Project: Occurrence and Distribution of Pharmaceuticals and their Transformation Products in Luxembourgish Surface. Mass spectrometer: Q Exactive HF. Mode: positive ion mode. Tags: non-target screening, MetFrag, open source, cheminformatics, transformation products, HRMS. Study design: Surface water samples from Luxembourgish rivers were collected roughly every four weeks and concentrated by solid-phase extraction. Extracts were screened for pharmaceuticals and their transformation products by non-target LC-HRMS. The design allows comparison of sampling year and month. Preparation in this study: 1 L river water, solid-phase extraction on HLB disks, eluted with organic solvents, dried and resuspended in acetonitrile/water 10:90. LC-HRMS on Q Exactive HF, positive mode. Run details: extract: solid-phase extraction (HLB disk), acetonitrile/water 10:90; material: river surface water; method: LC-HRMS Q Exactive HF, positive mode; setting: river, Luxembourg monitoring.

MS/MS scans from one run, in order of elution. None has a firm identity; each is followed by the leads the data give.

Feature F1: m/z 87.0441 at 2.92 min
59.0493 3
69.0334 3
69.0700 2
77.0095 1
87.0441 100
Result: Ion C4H7O2+, likely [M+H]+ of C4H6O2; structure open.
Chance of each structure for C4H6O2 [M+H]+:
- CC(O)=CC=O (28%)
- 3,3-dimethyloxiran-2-one, CC1(C)OC1=O (7%)
- buta-1,3-diene-1,2-diol, C=CC(O)=CO (6%)
- oxetane-2-carbaldehyde, O=CC1CCO1 (5%)
- other (54%)
Annotated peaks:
- 87.0441: C4H7O2+ (precursor)
- 69.0334: C4H5O+
- 59.0493: C3H7O+

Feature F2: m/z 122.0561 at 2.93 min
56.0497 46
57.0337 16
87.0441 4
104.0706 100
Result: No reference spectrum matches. No confident formula. Fragments with one fitting formula: 57.0337 C3H5O+, 56.0497 C3H6N+.

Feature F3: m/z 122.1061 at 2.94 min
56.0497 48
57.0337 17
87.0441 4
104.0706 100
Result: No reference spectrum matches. No confident formula.

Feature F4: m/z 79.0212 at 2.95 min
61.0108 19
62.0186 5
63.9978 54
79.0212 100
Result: Dimethyl sulfoxide, C[S+](C)[O-]; C2H6OS, [M+H]+. No standard was run.
Chance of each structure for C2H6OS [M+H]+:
- Dimethyl sulfoxide, C[S+](C)[O-] (90%)
- other (10%)
Annotated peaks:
- 79.0212: C2H7OS+ (precursor)
- 61.0108: C2H5S+

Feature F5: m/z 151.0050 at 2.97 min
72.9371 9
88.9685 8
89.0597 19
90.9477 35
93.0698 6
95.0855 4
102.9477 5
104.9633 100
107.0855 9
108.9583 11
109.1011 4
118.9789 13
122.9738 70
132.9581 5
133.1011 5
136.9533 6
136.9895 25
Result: Likely inorganic or metal-containing ion.

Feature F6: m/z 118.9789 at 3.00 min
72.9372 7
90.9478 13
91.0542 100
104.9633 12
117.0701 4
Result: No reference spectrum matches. No confident formula. Losses from the precursor: C2H4 to 90.9478.

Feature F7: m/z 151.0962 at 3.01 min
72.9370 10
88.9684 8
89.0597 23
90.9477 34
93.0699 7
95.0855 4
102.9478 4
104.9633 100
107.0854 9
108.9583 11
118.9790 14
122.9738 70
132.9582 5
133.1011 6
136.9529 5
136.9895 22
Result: Ion C6H15O4+, likely [M+H]+ of C6H14O4; structure open. Some main peaks are unassigned, so the spectrum may be mixed.

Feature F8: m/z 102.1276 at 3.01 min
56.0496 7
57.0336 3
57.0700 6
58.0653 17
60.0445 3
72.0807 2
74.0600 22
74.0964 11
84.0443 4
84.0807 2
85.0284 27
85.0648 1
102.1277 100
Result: The ion is C6H16N+.
